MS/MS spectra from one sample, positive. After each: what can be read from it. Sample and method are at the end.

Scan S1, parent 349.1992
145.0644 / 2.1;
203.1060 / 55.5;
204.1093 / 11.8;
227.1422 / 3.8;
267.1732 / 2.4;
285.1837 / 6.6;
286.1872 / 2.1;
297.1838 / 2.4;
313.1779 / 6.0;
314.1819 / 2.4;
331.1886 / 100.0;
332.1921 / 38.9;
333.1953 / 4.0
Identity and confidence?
Ion formula probably C20H29O5+. Estimated probability 0.56. Elutes at 515 s.
Peak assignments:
m/z 203.1060 C13H15O2+
m/z 285.1837 C19H25O2+ (CH2O2 + H2O lost)
m/z 313.1779 C20H25O3+ (2 H2O lost)
m/z 331.1886 C20H27O4+ (H2O lost)

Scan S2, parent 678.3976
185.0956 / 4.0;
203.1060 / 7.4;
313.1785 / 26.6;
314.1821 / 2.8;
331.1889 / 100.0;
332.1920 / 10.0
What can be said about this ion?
[2M+NH4]+ of C20H26O4; a weak lead is 15-Hydroxy-7-oxodehydroabietic acid, CC(C)(O)c1ccc2c(c1)C(=O)CC1C(C)(C(=O)O)CCCC21C or something close to it. Class: Prenol lipids. This ion alone may not settle the call. Estimated probability 0.66. Elutes at 515 s.
Peak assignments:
m/z 185.0956 C13H13O+
m/z 203.1060 C13H15O2+
m/z 313.1785 C20H25O3+
m/z 331.1889 C20H27O4+

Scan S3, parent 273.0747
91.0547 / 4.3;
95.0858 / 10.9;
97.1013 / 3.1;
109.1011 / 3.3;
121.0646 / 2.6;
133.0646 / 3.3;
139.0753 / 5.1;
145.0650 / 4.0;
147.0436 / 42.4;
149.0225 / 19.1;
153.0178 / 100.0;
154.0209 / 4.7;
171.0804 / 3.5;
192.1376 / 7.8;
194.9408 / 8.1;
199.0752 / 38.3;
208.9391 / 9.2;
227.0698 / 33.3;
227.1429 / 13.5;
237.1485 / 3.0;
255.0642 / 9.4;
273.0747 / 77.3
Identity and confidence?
[M+H]+ of C15H12O5; best candidate, uncertain: Pinobanksin, O=C1c2c(O)cc(O)cc2OC(c2ccccc2)C1O. Estimated probability 0.57. Elutes at 516 s.
Peak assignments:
m/z 91.0547 C7H7+
m/z 145.0650 C10H9O+
m/z 147.0436 C9H7O2+
m/z 149.0225 C8H5O3+
m/z 153.0178 C7H5O4+
m/z 199.0752 C13H11O2+ (C2H2O3 lost)
m/z 227.0698 C14H11O3+ (CH2O2 lost)
m/z 255.0642 C15H11O4+ (H2O lost)
m/z 273.0747 precursor
Structure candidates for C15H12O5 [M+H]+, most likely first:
Pinobanksin, O=C1c2c(O)cc(O)cc2OC(c2ccccc2)C1O: 0.57
4,6,7-trihydroxy-3-phenyl-3,4-dihydrochromen-2-one, O=C1Oc2cc(O)c(O)cc2C(O)C1c1ccccc1: 0.21
Cc1cc2c(c(=O)o1)C(=O)C(O)C(c1ccccc1)O2: 0.03
not listed: 0.19

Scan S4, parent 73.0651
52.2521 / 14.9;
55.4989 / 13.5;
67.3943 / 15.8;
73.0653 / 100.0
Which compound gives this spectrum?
Ion formula C4H9O+; adduct and structure open. A better scan would help confirm this. Elutes at 516 s.

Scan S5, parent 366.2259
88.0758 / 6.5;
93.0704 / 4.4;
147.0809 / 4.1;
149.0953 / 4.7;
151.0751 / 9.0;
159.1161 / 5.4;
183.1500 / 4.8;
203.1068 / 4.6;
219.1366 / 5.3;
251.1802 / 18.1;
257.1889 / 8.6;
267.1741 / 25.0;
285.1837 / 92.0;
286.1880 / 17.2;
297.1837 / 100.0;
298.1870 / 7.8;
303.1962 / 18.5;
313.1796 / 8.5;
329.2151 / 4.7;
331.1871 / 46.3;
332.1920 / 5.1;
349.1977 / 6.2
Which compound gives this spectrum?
C20H32NO5+; most likely C20H28O5 as [M+NH4]+. No structure assigned. Elutes at 517 s.

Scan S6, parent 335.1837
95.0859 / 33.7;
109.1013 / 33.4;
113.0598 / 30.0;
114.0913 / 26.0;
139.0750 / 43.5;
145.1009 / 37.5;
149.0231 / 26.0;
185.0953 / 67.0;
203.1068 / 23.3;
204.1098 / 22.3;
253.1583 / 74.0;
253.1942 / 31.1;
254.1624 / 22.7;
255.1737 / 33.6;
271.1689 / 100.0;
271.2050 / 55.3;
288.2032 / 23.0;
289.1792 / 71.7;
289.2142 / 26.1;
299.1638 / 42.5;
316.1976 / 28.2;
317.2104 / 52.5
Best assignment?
C19H27O5+; most likely C19H26O5 as [M+H]+. No structure assigned. Estimated probability 0.84. Elutes at 517 s.
Peak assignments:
m/z 95.0859 C7H11+
m/z 109.1013 C8H13+
m/z 113.0598 C6H9O2+
m/z 139.0750 C8H11O2+
m/z 145.1009 C11H13+
m/z 149.0231 C8H5O3+
m/z 185.0953 C13H13O+
m/z 203.1068 C13H15O2+
m/z 253.1583 C18H21O+ (CH6O4 lost)
m/z 255.1737 C18H23O+ (CH4O4 lost)
m/z 271.1689 C18H23O2+ (CH2O2 + H2O lost)
m/z 289.1792 C18H25O3+ (CH2O2 lost)
m/z 299.1638 C19H23O3+ (2 H2O lost)

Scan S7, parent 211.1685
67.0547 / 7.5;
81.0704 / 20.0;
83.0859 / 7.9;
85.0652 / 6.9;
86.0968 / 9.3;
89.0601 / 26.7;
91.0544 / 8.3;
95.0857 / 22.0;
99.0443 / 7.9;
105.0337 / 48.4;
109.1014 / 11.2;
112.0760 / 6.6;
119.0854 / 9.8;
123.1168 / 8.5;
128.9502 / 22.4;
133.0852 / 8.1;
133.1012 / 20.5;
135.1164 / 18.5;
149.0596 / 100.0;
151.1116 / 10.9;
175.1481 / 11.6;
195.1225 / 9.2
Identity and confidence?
C13H23O2+; most likely C13H22O2 as [M+H]+. No structure assigned. Elutes at 517 s.

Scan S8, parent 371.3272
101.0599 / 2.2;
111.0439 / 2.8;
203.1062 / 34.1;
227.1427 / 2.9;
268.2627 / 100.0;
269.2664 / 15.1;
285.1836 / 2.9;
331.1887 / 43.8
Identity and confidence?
Ion formula C21H43N2O3+; adduct and structure open. A better scan would help confirm this. Estimated probability 0.92. Elutes at 517 s.
Peak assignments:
m/z 268.2627 C17H34NO+

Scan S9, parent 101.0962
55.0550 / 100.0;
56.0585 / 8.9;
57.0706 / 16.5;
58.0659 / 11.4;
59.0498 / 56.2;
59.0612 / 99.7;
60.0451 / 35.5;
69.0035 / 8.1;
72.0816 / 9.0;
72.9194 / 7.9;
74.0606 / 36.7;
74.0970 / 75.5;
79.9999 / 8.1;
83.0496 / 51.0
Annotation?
C6H13O+; most likely C6H12O as [M+H]+. No structure assigned. Elutes at 519 s.

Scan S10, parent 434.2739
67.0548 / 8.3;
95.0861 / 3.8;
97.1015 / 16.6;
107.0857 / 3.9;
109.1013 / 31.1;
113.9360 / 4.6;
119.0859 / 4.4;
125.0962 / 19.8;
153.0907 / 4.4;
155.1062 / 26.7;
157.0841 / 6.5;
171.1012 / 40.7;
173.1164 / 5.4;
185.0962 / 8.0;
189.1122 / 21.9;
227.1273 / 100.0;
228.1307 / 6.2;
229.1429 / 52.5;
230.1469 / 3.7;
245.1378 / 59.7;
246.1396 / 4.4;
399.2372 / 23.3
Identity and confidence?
Ion formula probably C21H40NO8+. Elutes at 519 s.
Peak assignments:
m/z 67.0548 C5H7+
m/z 97.1015 C7H13+
m/z 109.1013 C8H13+
m/z 119.0859 C9H11+
m/z 125.0962 C8H13O+
m/z 153.0907 C9H13O2+
m/z 155.1062 C9H15O2+
m/z 171.1012 C9H15O3+
m/z 173.1164 C9H17O3+
m/z 185.0962 C13H13O+
m/z 189.1122 C9H17O4+
m/z 227.1273 C12H19O4+
m/z 229.1429 C12H21O4+
m/z 245.1378 C12H21O5+
m/z 399.2372 C21H35O7+ (H2O + NH3 lost)

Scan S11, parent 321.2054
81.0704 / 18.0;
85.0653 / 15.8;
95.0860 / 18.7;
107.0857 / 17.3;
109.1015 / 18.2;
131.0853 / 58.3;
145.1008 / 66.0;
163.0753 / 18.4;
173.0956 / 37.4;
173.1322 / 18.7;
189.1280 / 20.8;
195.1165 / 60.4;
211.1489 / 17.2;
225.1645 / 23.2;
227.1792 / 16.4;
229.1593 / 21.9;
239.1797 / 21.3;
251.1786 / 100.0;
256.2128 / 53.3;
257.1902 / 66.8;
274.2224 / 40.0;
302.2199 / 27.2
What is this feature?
C19H29O4+; most likely C19H28O4 as [M+H]+. No structure assigned. Estimated probability 0.85. Elutes at 519 s.
Peak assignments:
m/z 81.0704 C6H9+
m/z 85.0653 C5H9O+
m/z 95.0860 C7H11+
m/z 107.0857 C8H11+
m/z 109.1015 C8H13+
m/z 131.0853 C10H11+
m/z 145.1008 C11H13+
m/z 163.0753 C10H11O2+
m/z 173.0956 C12H13O+
m/z 173.1322 C13H17+
m/z 189.1280 C13H17O+
m/z 211.1489 C16H19+
m/z 225.1645 C17H21+ (C2H8O4 lost)
m/z 227.1792 C17H23+ (C2H6O4 lost)
m/z 229.1593 C16H21O+ (C3H8O3 lost)
m/z 239.1797 C18H23+ (CH6O4 lost)
m/z 257.1902 C18H25O+ (CH2O2 + H2O lost)

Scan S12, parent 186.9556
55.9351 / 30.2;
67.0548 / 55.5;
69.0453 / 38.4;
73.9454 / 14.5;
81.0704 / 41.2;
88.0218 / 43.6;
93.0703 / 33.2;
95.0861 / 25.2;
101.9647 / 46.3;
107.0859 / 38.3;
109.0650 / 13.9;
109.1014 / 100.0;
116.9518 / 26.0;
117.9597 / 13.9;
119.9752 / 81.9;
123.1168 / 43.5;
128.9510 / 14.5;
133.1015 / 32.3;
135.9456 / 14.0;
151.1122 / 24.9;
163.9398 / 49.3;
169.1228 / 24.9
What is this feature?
Likely inorganic or metal-containing ion. Estimated probability 0.80. Elutes at 519 s.

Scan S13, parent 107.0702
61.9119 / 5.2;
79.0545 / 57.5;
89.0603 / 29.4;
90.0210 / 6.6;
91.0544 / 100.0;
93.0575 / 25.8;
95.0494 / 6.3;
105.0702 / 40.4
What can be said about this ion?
Ion formula C4H11O3+; adduct and structure open. Some main peaks are unassigned, so the spectrum may be mixed. Elutes at 519 s.

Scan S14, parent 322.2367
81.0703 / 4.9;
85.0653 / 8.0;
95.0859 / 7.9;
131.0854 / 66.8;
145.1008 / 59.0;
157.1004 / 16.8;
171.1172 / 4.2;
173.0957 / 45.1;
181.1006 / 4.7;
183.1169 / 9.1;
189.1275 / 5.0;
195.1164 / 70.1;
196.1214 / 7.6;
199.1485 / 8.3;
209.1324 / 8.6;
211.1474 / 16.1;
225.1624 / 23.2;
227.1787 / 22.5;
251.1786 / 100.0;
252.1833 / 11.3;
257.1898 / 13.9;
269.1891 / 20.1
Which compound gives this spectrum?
C19H32NO3+; most likely C19H28O3 as [M+NH4]+. No structure assigned. Estimated probability 0.80. Elutes at 520 s.
Peak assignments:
m/z 81.0703 C6H9+
m/z 85.0653 C5H9O+
m/z 95.0859 C7H11+
m/z 131.0854 C10H11+
m/z 145.1008 C11H13+
m/z 157.1004 C12H13+
m/z 171.1172 C13H15+
m/z 173.0957 C12H13O+
m/z 189.1275 C13H17O+
m/z 209.1324 C16H17+
m/z 211.1474 C16H19+
m/z 225.1624 C17H21+ (C2H11NO3 lost)
m/z 227.1787 C17H23+ (C2H9NO3 lost)
m/z 251.1786 C19H23+ (H9NO3 lost)
m/z 257.1898 C18H25O+ (CH7NO2 lost)
m/z 269.1891 C19H25O+ (2 H2O + NH3 lost)
Structure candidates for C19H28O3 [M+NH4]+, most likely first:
7a hydroxy dhea, CC12CCC3C(C(O)C=C4CC(O)CCC43C)C1CCC2=O: 0.36
CC12CCC3C(CC=C4C(O)CCCC43CO)C1CCC2=O: 0.06
CC12CCC3C(CC(O)C4=CCCCC43CO)C1CCC2=O: 0.05
CC12CC(O)C3C(CC=C4CC(O)CCC43C)C1CCC2=O: 0.04
not listed: 0.49

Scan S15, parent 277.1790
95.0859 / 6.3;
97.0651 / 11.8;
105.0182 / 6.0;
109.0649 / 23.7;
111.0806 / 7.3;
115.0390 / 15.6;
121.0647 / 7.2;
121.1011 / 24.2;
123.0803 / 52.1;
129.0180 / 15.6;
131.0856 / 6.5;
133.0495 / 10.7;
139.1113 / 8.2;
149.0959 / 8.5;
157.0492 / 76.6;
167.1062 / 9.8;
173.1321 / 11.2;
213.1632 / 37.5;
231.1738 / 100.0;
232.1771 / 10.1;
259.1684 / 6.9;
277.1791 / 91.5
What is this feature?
[M+H]+ of C17H24O3; best candidate, uncertain: 13-Keto-8(14)-Podocarpen-18-oic acid, CC1(C(=O)O)CCCC2(C)C3CCC(=O)C=C3CCC12. Estimated probability 0.58. Elutes at 522 s.
Peak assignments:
m/z 95.0859 C7H11+
m/z 97.0651 C6H9O+
m/z 109.0649 C7H9O+
m/z 111.0806 C7H11O+
m/z 115.0390 C5H7O3+
m/z 121.0647 C8H9O+
m/z 121.1011 C9H13+
m/z 123.0803 C8H11O+
m/z 131.0856 C10H11+
m/z 139.1113 C9H15O+
m/z 149.0959 C10H13O+
m/z 167.1062 C10H15O2+
m/z 173.1321 C13H17+
m/z 213.1632 C16H21+ (CH2O2 + H2O lost)
m/z 231.1738 C16H23O+ (CH2O2 lost)
m/z 259.1684 C17H23O2+ (H2O lost)
m/z 277.1791 precursor
Structure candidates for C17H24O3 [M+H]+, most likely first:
13-Keto-8(14)-Podocarpen-18-oic acid, CC1(C(=O)O)CCCC2(C)C3CCC(=O)C=C3CCC12: 0.58
CC1(C(=O)O)CCC2C(CCC3=CC(=O)CCC32C)C1: 0.04
CC(C)=C1CC(C)(C(=O)O)C23CCCC12CC(=O)CC3: 0.03
not listed: 0.35

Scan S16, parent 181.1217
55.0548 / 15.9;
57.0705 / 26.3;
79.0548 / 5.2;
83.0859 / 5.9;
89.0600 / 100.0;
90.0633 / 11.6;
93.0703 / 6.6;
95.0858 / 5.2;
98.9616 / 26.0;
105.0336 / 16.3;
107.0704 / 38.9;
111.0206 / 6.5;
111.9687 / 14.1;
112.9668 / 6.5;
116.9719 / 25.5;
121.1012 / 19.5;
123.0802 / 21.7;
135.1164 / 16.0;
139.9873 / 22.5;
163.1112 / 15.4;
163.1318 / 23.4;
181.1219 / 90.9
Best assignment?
C11H17O2+; most likely C11H16O2 as [M+H]+. No structure assigned. Estimated probability 0.81. Elutes at 522 s.
Peak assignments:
m/z 55.0548 C4H7+
m/z 57.0705 C4H9+
m/z 79.0548 C6H7+
m/z 83.0859 C6H11+ (C5H6O2 lost)
m/z 93.0703 C7H9+ (C4H8O2 lost)
m/z 95.0858 C7H11+ (C4H6O2 lost)
m/z 121.1012 C9H13+ (C2H4O2 lost)
m/z 123.0802 C8H11O+ (C3H6O lost)
m/z 135.1164 C10H15+ (CH2O2 lost)
m/z 163.1112 C11H15O+ (H2O lost)
m/z 181.1219 precursor
Structure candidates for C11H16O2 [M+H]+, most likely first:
Dihydroactinidiolide, CC1(C)CCCC2(C)OC(=O)C=C12: 0.06
CC1=C(C)C2(C)CC(=O)OC2(C)C1: 0.05
not listed: 0.89

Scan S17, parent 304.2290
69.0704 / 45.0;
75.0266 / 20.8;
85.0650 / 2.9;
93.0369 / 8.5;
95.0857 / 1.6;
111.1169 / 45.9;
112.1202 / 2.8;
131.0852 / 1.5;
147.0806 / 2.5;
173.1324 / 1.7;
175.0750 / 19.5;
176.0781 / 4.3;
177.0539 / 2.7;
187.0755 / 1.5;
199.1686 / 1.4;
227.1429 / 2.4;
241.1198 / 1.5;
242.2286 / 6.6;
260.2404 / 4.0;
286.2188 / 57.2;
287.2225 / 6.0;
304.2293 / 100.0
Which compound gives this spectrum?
Formula candidates: C16H34NO2S+ 0.34. Mass differences fit H2O to 286.2188. By mass alone: 111.1169 C8H15+, 69.0704 C5H9+. Elutes at 523 s.

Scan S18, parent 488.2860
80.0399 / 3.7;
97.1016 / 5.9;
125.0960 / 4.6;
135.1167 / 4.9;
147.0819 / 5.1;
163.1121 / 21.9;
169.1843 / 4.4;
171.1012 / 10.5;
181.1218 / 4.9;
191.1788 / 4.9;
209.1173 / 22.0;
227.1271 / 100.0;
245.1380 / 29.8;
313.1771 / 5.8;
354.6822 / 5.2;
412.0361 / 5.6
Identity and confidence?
Ion formula probably C24H42NO9+. Estimated probability 0.63. Elutes at 523 s.
Peak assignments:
m/z 97.1016 C7H13+
m/z 125.0960 C8H13O+
m/z 135.1167 C10H15+
m/z 163.1121 C11H15O+
m/z 171.1012 C9H15O3+
m/z 181.1218 C11H17O2+
m/z 191.1788 C14H23+
m/z 209.1173 C12H17O3+
m/z 227.1271 C12H19O4+
m/z 245.1380 C12H21O5+

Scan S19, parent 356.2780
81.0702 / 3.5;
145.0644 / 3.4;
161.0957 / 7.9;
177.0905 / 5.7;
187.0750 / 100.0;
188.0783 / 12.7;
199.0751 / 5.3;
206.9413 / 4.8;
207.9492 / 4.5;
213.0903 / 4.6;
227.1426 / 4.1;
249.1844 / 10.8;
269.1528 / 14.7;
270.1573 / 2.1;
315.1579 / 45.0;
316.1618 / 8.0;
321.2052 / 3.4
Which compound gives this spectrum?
Ion formula probably C20H38NO4+. A better scan would help confirm this. Elutes at 523 s.

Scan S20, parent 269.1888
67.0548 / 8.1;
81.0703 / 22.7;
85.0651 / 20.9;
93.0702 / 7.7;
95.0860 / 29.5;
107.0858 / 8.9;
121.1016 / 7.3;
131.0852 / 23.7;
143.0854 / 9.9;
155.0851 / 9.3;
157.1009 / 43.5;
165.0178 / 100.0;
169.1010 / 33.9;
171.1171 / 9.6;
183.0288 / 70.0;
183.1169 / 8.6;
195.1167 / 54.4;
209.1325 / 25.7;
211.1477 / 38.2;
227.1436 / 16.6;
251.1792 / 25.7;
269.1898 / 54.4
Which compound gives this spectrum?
Ion formula probably C19H25O+. Estimated probability 0.78. Elutes at 525 s.
Peak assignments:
m/z 67.0548 C5H7+
m/z 81.0703 C6H9+
m/z 85.0651 C5H9O+
m/z 93.0702 C7H9+
m/z 95.0860 C7H11+
m/z 107.0858 C8H11+
m/z 121.1016 C9H13+
m/z 131.0852 C10H11+
m/z 143.0854 C11H11+
m/z 155.0851 C12H11+
m/z 157.1009 C12H13+
m/z 169.1010 C13H13+
m/z 171.1171 C13H15+ (C6H10O lost)
m/z 183.1169 C14H15+ (C5H10O lost)
m/z 195.1167 C15H15+ (C4H10O lost)
m/z 209.1325 C16H17+ (C3H8O lost)
m/z 211.1477 C16H19+ (C3H6O lost)
m/z 227.1436 C16H19O+ (C3H6 lost)
m/z 251.1792 C19H23+ (H2O lost)
m/z 269.1898 precursor

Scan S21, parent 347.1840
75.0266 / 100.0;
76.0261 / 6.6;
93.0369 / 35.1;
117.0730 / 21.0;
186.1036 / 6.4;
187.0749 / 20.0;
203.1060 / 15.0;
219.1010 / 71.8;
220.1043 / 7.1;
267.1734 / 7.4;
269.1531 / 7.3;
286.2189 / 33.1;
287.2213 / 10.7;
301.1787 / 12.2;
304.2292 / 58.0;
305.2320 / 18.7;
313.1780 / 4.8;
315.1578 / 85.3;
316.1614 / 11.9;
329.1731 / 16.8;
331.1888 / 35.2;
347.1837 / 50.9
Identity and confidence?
Ion formula probably C20H27O5+. Elutes at 525 s.

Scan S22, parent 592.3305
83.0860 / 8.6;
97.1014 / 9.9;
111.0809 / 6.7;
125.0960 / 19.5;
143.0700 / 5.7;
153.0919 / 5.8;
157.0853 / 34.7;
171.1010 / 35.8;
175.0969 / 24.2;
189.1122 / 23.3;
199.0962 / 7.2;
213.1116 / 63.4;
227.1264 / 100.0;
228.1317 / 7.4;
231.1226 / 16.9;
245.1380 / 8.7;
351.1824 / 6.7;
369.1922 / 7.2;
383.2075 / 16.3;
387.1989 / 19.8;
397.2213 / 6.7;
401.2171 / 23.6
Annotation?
Ion formula probably C28H50NO12+. Elutes at 526 s.
Peak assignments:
m/z 83.0860 C6H11+
m/z 97.1014 C7H13+
m/z 111.0809 C7H11O+
m/z 125.0960 C8H13O+
m/z 143.0700 C7H11O3+
m/z 153.0919 C9H13O2+
m/z 157.0853 C8H13O3+
m/z 171.1010 C9H15O3+
m/z 175.0969 C8H15O4+
m/z 189.1122 C9H17O4+
m/z 199.0962 C10H15O4+
m/z 213.1116 C11H17O4+
m/z 227.1264 C12H19O4+
m/z 231.1226 C11H19O5+
m/z 245.1380 C12H21O5+
m/z 369.1922 C19H29O7+
m/z 383.2075 C20H31O7+
m/z 387.1989 C19H31O8+
m/z 397.2213 C21H33O7+
m/z 401.2171 C20H33O8+

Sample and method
The study covers: Bacteria, Fungi
Mass spectrometer: Q Exactive Plus
Setting: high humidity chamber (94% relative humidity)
Material: building material coupon swab
Project: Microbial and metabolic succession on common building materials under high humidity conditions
Tags: metabolomics, built environment
